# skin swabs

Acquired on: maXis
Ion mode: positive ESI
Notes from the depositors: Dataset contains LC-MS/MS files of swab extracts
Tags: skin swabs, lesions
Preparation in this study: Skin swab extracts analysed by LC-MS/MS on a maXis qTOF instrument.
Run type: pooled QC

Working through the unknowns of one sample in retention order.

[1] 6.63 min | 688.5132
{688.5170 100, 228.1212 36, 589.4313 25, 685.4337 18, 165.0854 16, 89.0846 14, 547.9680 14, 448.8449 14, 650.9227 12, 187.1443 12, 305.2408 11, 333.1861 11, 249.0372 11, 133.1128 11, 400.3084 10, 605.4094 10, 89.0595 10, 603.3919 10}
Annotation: Tentative composition C34H74NO12+. This scan alone may not settle the call.

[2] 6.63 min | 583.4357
{583.4402 100 = C30H63O10+ precursor, 133.0858 38 = C6H13O3+, 257.2461 19 = C16H33O2+, 415.2591 19, 177.1130 19 = C8H17O4+, 301.2715 17 = C18H37O3+, 89.0602 17 = C4H9O2+, 221.1377 11 = C10H21O5+, 416.2637 9, 213.2203 9 = C14H29O+, 309.1942 8, 327.2009 8 = C14H31O8+, 265.1601 7 = C19H21O+, 282.2762 7, 169.1942 7 = C12H25+, 131.0682 6 = C6H11O3+, 240.2319 6, 117.0881 6}
Annotation: Tentatively Polidocanol, CCCCCCCCCCCCOCCOCCOCCOCCOCCOCCOCCOCCOCCO or a related isomer (C30H62O10, [M+H]+).
Structure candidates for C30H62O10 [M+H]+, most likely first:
  Polidocanol, CCCCCCCCCCCCOCCOCCOCCOCCOCCOCCOCCOCCOCCO (0.56)
  something else (0.44)

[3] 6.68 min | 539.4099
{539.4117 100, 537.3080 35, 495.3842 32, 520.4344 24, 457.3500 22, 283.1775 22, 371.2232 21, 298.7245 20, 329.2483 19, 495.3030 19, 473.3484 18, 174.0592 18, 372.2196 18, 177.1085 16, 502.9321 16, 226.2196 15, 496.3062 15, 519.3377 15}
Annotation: Tentative composition C28H59O9+. This scan alone may not settle the call. Much of the strong signal is not assigned to this ion.

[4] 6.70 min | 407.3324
{407.3365 100 = C22H47O6+ precursor, 239.1485 39 = C10H23O6+, 89.0595 27, 133.0849 23, 363.3108 20 = C20H43O5+ (loss of C2H4O), 177.1101 19, 257.2453 13 = C16H33O2+, 169.1940 7 = C12H25+, 240.1519 6, 113.1320 5 = C8H17+, 301.2709 5 = C18H37O3+, 213.2207 4 = C14H29O+, 373.2044 3, 85.1031 3, 134.0916 3, 214.2281 3, 117.0933 3, 195.1189 2}
Annotation: Tentatively Laureth-5, CCCCCCCCCCCCOCCOCCOCCOCCOCCO or a related isomer (C22H46O6, [M+H]+). Class: Organooxygen compounds.
Structure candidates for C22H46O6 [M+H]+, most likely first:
  Laureth-5, CCCCCCCCCCCCOCCOCCOCCOCCOCCO (0.39)
  CCCCCCCCC(C)CCOCCOCCOCCOCCOCCO (0.03)
  something else (0.58)

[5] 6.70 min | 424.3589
{407.3368 100 = C22H47O6+ (loss of NH3), 408.3389 25, 424.3613 14 = C22H50NO6+ precursor, 239.1479 12 = C10H23O6+, 133.0856 11, 177.1134 4}
Annotation: [M+NH4]+ of C22H46O6; probably Laureth-5, CCCCCCCCCCCCOCCOCCOCCOCCOCCO or a near isomer.
Structure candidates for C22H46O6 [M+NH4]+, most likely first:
  Laureth-5, CCCCCCCCCCCCOCCOCCOCCOCCOCCO (0.81)
  CCCCCCCCC(C)CCOCCOCCOCCOCCOCCO (0.03)
  something else (0.16)

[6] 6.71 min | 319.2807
{151.0963 100 = C6H15O4+, 319.2835 44 = C18H39O4+ precursor, 89.0592 27, 133.0856 23, 257.2505 5, 113.1349 5, 169.1955 5 = C12H25+}
Annotation: Tentatively Triethylene Glycol Monododecyl Ether, CCCCCCCCCCCCOCCOCCOCCO or a related isomer (C18H38O4, [M+H]+).
Structure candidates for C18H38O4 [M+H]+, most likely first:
  Triethylene Glycol Monododecyl Ether, CCCCCCCCCCCCOCCOCCOCCO (0.67)
  something else (0.33)

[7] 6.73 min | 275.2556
{107.0711 100 = C4H11O3+, 275.2587 27 = C16H35O3+ precursor, 89.0564 20, 85.0996 11 = C6H13+, 130.0887 8, 108.0742 8, 186.1359 7, 257.2743 6, 257.2278 6, 213.2199 5 = C14H29O+ (loss of C2H6O2)}
Annotation: Tentative composition C16H35O3+. This scan alone may not settle the call.
Structure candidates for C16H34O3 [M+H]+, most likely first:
  2-(2-dodecoxyethoxy)ethanol, CCCCCCCCCCCCOCCOCCO (0.21)
  something else (0.79)

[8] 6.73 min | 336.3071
{319.2836 100 = C18H39O4+ (loss of NH3), 151.0952 46 = C6H15O4+, 320.2916 36, 107.0689 13 = C4H11O3+, 245.2196 13, 89.0592 11, 186.9032 10, 259.2517 10, 236.1283 10, 134.0805 9, 285.2592 8, 334.3398 8, 318.0867 5, 196.8648 5, 319.3498 5}
Annotation: [M+NH4]+ of C18H38O4; probably Triethylene Glycol Monododecyl Ether, CCCCCCCCCCCCOCCOCCOCCO or a near isomer. Class: Organooxygen compounds. This scan alone may not settle the call.
Structure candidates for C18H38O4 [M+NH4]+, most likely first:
  Triethylene Glycol Monododecyl Ether, CCCCCCCCCCCCOCCOCCOCCO (0.72)
  something else (0.28)

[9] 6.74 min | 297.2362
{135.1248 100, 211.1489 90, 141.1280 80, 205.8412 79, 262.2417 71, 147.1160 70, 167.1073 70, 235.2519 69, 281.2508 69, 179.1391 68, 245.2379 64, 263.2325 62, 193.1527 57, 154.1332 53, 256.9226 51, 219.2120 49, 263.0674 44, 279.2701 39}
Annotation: Tentative composition C16H34NaO3+. This ion alone may not settle the call.

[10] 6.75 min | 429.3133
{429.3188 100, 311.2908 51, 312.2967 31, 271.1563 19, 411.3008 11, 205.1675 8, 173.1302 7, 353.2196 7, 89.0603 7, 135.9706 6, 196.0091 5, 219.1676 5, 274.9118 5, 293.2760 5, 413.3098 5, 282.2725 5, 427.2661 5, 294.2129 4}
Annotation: Tentative composition C22H46NaO6+. This ion alone may not settle the call.

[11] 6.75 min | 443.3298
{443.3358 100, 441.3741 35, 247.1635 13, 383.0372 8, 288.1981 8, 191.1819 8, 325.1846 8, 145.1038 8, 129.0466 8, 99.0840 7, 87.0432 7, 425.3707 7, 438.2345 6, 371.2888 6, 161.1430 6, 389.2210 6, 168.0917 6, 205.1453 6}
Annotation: Tentative composition C23H48NaO6+. This ion alone may not settle the call.

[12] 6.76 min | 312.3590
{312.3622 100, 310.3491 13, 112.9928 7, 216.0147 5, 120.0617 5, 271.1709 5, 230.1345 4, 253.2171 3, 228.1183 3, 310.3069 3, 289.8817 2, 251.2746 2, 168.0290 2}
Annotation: Tentative composition C21H46N+. This scan alone may not settle the call.

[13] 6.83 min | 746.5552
{746.5590 100 = C37H80NO13+ precursor, 133.0854 26 = C6H13O3+, 547.3348 17 = C24H51O13+, 177.1102 10 = C8H17O4+, 743.3721 5, 283.0211 5, 221.1367 4 = C10H21O5+, 744.5600 4, 715.3837 4, 729.5369 4 = C37H77O13+ (loss of NH3), 744.4795 4, 359.3146 4 = C21H43O4+, 367.2237 4 = C24H31O3+, 661.4366 3, 662.3614 3, 267.1972 3 = C16H27O3+, 291.2240 3, 117.0828 3}
Annotation: Tentative composition C37H80NO13+. This scan alone may not settle the call.
Structure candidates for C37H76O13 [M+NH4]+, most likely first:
  CCCCCCCCCCCCCOCCOCCOCCOCCOCCOCCOCCOCCOCCOCCOCCOCCO (0.23)
  CC(C)CCCCCCCCCCOCCOCCOCCOCCOCCOCCOCCOCCOCCOCCOCCOCCO (0.05)
  something else (0.72)

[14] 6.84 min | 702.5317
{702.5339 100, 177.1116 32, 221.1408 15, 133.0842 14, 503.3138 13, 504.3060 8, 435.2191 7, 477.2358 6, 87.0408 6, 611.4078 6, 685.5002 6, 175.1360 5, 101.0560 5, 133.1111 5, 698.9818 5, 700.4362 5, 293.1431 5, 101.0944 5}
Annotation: Tentative composition C35H76NO12+. This scan alone may not settle the call.

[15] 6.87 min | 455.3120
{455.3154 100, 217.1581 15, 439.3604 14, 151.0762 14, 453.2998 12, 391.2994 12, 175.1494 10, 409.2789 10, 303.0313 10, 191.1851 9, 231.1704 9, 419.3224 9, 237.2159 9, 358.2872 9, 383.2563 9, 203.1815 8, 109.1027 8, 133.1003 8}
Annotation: Tentative composition C29H43O4+. This scan alone may not settle the call.
